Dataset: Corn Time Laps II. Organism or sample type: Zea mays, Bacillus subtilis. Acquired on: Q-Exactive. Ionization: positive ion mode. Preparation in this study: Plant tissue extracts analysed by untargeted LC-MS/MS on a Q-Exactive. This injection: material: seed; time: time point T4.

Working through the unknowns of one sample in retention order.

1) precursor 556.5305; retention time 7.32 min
'81.070' '7' C6H9+
'83.086' '9' C6H11+
'85.101' '5' C6H13+
'95.086' '12' C7H11+
'97.101' '4' C7H13+
'109.101' '6' C8H13+
'252.269' '8' C17H34N+
'256.264' '19' C16H34NO+
'264.268' '51' C18H34N+
'265.252' '14' C18H33O+
'270.279' '6' C17H36NO+
'282.279' '60' C18H36NO+
'300.289' '44' C18H38NO2+
'318.300' '17' C18H40NO3+
'520.509' '13' C34H66NO2+ (2 H2O lost)
'538.519' '100' C34H68NO3+ (H2O lost)
'556.530' '18' C34H70NO4+ precursor
Likely the lipid Cer 34:0;O3 (C34H69NO4, [M+H]+). (p = 0.73)

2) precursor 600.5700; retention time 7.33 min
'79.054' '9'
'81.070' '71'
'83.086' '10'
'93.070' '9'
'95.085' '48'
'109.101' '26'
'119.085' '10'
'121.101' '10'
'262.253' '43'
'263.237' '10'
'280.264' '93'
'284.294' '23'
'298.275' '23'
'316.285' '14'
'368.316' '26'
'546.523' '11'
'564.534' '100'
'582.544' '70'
By mass alone: 121.101 C9H13+, 119.085 C9H11+, 109.101 C8H13+, 95.085 C7H11+, 93.070 C7H9+, 83.086 C6H11+, 81.070 C6H9+, 79.054 C6H7+. Formula: undetermined. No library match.

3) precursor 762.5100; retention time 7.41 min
'79.054' '5' C6H7+
'81.070' '24' C6H9+
'83.086' '6' C6H11+
'95.085' '20' C7H11+
'109.101' '8' C8H13+
'120.966' '100'
'121.101' '6' C9H13+
'164.008' '89' C2H8NNaO4P+
'181.903' '5'
'184.074' '5'
'210.249' '6'
'327.862' '6'
'412.263' '6'
'573.487' '63'
'599.506' '23' C39H67O4+
'621.486' '62'
'719.460' '20' C39H69NaO8P+ (C2H5N lost)
'762.504' '33' C41H74NNaO8P+ precursor
Composition C41H74NNaO8P+; not identified further. (p = 0.94)

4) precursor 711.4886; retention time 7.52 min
'81.070' '37' C6H9+
'93.070' '7' C7H9+
'95.086' '35' C7H11+
'109.102' '7' C8H13+
'133.102' '5' C10H13+
'134.982' '17' CH5NaO4P+
'201.111' '6' C8H18NaO4+
'213.764' '5'
'267.076' '5' C11H17NaO4P+
'279.202' '6'
'399.017' '5'
'460.506' '5'
'469.058' '6'
'542.416' '6'
'599.502' '100' C37H68NaO4+
C38H73NaO8P+; most likely C38H73O8P as [M+Na]+. No structure assigned. Likely class: Glycerophospholipids. (p = 0.91).
Chance of each structure for C38H73O8P [M+Na]+: CCCCCCCCC=CCCCCCCCC(=O)OC(COC(=O)CCCCCCCCCCCCCCC)COP(=O)(O)OC, p=0.22; CCCCCCCCC=CCCCCCCCCCC(=O)OC(COC(=O)CCCCCCCCCCCCC)COP(=O)(O)OC, p=0.06; CCCCCCCCCC=CCCCCCCCC(=O)OC(COC(=O)CCCCCCCCCCCCCC)COP(=O)(O)OC, p=0.06; CCCCCCCCC=CCCCCCCCCCCCC(=O)OC(COC(=O)CCCCCCCCCCC)COP(=O)(O)OC, p=0.05; CCCCCCC=CCCCCCCCC(=O)OC(COC(=O)CCCCCCCCCCCCCCCCC)COP(=O)(O)OC, p=0.04; none of these, p=0.57

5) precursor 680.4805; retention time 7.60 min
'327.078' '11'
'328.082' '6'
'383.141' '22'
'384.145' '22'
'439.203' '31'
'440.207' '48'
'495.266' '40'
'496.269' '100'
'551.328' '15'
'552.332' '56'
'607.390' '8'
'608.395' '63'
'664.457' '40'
Best ion formula, uncertain: C42H67NO4P+.

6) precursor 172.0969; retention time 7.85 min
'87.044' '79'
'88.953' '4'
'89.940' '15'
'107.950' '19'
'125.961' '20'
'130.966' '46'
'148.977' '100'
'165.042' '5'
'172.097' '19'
Composition C8H14NO3+; not identified further. This scan alone may not settle the call. Much of the strong signal is not assigned to this ion.

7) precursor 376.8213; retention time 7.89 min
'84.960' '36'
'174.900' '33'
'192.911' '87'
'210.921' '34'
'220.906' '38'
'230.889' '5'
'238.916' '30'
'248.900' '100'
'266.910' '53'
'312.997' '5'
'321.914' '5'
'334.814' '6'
Likely inorganic or metal-containing ion. (p = 0.80)

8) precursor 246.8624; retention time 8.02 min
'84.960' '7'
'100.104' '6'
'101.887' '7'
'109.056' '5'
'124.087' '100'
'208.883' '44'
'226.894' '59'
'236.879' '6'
Likely inorganic or metal-containing ion. (p = 0.80)

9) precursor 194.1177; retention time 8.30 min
'82.933' '3'
'107.049' '4' C7H7O+ (C4H9NO lost)
'135.044' '48' C8H7O2+ (C3H9N lost)
'141.971' '7'
'142.979' '5'
'149.060' '1'
'166.050' '5'
'170.973' '11'
'194.118' '100' C11H16NO2+ precursor
Composition C11H16NO2+; not identified further. This scan alone may not settle the call. (p = 0.97)
